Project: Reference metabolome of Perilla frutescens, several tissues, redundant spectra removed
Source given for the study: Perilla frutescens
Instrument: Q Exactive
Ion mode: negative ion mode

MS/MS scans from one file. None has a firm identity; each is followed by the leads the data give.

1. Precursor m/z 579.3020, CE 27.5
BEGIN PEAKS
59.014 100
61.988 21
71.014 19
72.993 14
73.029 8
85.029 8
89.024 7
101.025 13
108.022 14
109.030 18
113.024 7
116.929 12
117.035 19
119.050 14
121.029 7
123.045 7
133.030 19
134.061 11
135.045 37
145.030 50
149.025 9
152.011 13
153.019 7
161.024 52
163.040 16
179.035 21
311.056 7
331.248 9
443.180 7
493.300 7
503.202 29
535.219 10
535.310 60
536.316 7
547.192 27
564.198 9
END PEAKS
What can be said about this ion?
Assigned ions: 161.024 C9H5O3-, 145.030 C9H5O2-, 135.045 C8H7O2-, 59.014 C2H3O2-. Tentative composition C27H47O13-. Estimated probability 0.51.

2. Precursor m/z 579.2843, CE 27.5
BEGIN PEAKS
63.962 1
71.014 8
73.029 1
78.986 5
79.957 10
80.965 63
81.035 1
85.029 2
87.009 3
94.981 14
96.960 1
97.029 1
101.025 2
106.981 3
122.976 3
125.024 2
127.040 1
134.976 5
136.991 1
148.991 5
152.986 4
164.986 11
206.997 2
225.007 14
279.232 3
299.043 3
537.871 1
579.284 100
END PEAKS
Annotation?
Likely the lipid SQMG 18:2 (C27H48O11S, [M-H]-). Estimated probability 0.85.

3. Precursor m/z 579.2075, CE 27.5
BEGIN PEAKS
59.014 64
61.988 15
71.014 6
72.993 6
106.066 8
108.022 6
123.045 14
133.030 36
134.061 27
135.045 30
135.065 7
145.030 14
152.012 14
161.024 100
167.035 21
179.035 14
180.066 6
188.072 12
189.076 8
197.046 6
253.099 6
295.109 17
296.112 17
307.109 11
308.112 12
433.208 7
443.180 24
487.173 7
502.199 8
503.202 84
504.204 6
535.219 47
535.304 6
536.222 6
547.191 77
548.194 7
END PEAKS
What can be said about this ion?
Precursor loses CO2 to 535.219. By mass alone: 123.045 C7H7O2-, 106.066 C7H8N-, 72.993 C2HO3-, 71.014 C3H3O2-, 59.014 C2H3O2-.

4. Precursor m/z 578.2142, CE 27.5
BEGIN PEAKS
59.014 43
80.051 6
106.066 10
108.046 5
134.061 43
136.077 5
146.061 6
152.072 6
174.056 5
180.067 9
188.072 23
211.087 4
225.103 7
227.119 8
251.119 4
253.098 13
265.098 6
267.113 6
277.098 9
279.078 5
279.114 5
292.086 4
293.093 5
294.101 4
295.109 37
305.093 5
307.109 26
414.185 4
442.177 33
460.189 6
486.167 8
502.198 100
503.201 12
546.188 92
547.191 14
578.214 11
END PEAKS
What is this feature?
Precursor loses CH4O to 546.188. By mass alone: 152.072 C8H10NO2-, 136.077 C8H10NO-, 106.066 C7H8N-, 80.051 C5H6N-, 59.014 C2H3O2-.

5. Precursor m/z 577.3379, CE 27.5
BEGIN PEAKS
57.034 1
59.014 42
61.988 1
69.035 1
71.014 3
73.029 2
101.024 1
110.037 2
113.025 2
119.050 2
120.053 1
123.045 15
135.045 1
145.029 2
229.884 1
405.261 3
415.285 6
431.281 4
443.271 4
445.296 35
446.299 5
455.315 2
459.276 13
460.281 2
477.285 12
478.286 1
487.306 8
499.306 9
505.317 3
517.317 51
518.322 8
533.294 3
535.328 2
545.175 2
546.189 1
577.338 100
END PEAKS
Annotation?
Peaks explained: 445.296 C27H41O5-, 59.014 C2H3O2-. Ion formula C32H49O9-; adduct and structure open. Estimated probability 0.99.

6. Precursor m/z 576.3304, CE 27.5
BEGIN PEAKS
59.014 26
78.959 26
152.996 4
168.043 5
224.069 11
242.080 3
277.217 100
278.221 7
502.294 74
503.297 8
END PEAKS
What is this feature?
Likely formula C26H48NO7P ([M+CH3COO]-, ion C28H51NO9P-). Class: Glycerophospholipids. Estimated probability 0.85.

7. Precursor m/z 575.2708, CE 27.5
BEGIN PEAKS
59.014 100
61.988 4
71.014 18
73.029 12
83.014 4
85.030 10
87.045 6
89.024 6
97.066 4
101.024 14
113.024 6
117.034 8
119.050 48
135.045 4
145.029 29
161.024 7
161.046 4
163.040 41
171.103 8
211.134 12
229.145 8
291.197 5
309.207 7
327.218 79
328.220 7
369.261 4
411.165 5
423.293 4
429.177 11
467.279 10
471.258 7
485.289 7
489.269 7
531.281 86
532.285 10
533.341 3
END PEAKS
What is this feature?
Tentative composition C27H43O13-. Estimated probability 0.89.

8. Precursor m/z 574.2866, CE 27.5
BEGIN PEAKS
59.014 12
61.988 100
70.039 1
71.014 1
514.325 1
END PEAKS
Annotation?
Tentative formulas, best first: C27H44NO12-, score 0.78. By mass alone: 59.014 C2H3O2-.
